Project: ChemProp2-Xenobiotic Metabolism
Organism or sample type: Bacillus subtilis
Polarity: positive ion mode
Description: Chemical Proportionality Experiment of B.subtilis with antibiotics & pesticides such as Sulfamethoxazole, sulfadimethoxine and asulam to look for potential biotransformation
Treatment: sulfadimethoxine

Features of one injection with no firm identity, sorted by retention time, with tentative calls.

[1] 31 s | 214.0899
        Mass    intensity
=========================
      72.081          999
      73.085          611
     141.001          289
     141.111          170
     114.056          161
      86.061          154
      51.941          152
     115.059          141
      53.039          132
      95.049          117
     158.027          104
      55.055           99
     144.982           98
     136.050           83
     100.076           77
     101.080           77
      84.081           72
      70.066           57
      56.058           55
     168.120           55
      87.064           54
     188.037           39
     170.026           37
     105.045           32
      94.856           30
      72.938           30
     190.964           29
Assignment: Tentative composition C10H16NO2S+. Confidence 0.68.
Peak formulas, by exact mass: 158.027: C6H8NO2S+ (loss of C4H8) | 141.001: C6H5O2S+ (loss of C4H11N) | 115.059: C6H11S+ (loss of C4H5NO2) | 114.056: C5H8NO2+ (loss of C5H8S) | 100.076: C5H10NO+ (loss of C5H6OS) | 95.049: C6H7O+ (loss of C4H9NOS) | 86.061: C4H8NO+ (loss of C6H8OS) | 84.081: C5H10N+ (loss of C5H6O2S) | 72.081: C4H10N+ (loss of C6H6O2S) | 70.066: C4H8N+ (loss of C6H8O2S) | 55.055: C4H7+ (loss of C6H9NO2S) | 53.039: C4H5+ (loss of C6H11NO2S)

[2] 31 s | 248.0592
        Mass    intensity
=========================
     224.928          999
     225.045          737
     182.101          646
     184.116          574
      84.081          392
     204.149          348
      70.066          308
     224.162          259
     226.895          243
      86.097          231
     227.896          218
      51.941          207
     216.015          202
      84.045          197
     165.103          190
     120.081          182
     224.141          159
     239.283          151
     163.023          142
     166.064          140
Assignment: Low-mass fragments fit 120.081 C8H10N+, 84.045 C4H6NO+. No formula scored well. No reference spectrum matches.

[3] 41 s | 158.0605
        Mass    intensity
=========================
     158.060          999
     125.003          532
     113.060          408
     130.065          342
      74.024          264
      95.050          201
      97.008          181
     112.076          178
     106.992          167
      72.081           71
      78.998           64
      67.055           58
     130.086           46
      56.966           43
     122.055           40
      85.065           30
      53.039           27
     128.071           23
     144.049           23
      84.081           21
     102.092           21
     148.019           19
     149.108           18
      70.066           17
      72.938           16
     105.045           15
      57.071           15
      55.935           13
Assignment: Tentative composition C10H8NO+.

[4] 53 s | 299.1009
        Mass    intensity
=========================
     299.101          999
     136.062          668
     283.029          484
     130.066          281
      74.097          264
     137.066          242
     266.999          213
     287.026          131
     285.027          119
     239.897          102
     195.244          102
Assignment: Ion formula C14H16N2NaO4+; adduct and structure open. This ion alone may not settle the call.

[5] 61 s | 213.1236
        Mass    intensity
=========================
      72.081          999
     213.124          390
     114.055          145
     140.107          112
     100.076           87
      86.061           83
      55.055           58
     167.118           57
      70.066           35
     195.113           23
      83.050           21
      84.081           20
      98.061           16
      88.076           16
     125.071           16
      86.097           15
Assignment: Ion C10H17N2O3+, likely [M+H]+ of C10H16N2O3; structure open. Confidence 0.76.
Candidates for C10H16N2O3 [M+H]+, with the chance of each: 0.18 CC(C)C1NC(=O)C2C(O)CCN2C1=O | 0.11 staphyloamide B, CC(C)C1NC(=O)C2(O)CCCN2C1=O | 0.10 CC(C)C1NC(=O)C2CC(O)CN2C1=O | 0.61 something else
Peak formulas, by exact mass: 213.124: C10H17N2O3+ (precursor) | 167.118: C9H15N2O+ (loss of CH2O2) | 140.107: C8H14NO+ (loss of C2H3NO2) | 114.055: C5H8NO2+ (loss of C5H9NO) | 100.076: C5H10NO+ (loss of C5H7NO2) | 86.061: C4H8NO+ (loss of C6H9NO2) | 72.081: C4H10N+ (loss of C6H7NO3) | 55.055: C4H7+ (loss of C6H10N2O3)

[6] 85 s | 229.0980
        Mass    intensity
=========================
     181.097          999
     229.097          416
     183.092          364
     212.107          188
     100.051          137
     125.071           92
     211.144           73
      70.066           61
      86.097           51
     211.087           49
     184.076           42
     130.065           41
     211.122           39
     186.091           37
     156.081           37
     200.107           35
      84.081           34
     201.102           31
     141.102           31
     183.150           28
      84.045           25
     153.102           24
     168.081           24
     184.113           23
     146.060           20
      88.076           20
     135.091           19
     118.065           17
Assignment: Ion C13H13N2O2+, likely [M+H]+ of C13H12N2O2; structure open.

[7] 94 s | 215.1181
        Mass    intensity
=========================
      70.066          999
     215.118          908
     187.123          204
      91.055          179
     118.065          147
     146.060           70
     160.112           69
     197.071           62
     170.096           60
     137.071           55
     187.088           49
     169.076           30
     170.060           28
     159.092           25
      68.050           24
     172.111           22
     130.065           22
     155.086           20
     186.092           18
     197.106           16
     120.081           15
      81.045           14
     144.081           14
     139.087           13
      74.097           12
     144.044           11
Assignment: Ion C13H15N2O+, likely [M+H]+ of C13H14N2O; structure open. Confidence 0.76.
Candidates for C13H14N2O [M+H]+, with the chance of each: 0.09 C#Cc1ccccc1NC(=O)C1CCCN1 (in silico) | 0.04 O=C1NC(=Cc2ccccc2)N2CCCC12 (in silico) | 0.87 something else
Peak formulas, by exact mass: 215.118: C13H15N2O+ (precursor) | 187.123: C12H15N2+ (loss of CO) | 187.088: C11H11N2O+ (loss of C2H4) | 170.096: C12H12N+ (loss of CH3NO) | 160.112: C11H14N+ (loss of C2HNO) | 146.060: C9H8NO+ (loss of C4H7N) | 137.071: C7H9N2O+ (loss of C6H6) | 118.065: C8H8N+ (loss of C5H7NO) | 91.055: C7H7+ (loss of C6H8N2O) | 70.066: C4H8N+ (loss of C9H7NO)

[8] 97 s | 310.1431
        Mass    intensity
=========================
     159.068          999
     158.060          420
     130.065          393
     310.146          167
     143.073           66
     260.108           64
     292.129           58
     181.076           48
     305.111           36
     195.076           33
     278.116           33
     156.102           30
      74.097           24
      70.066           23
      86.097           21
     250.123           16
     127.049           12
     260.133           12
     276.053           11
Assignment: Ion C19H20NO3+, likely [M+H]+ of C19H19NO3; structure open. Confidence 0.73.
Peak formulas, by exact mass: 310.146: C19H20NO3+ (precursor) | 260.108: C18H14NO+ (loss of CH6O2) | 159.068: C10H9NO+• | 158.060: C10H8NO+ (loss of C9H12O2) | 130.065: C9H8N+ (loss of C10H12O3)
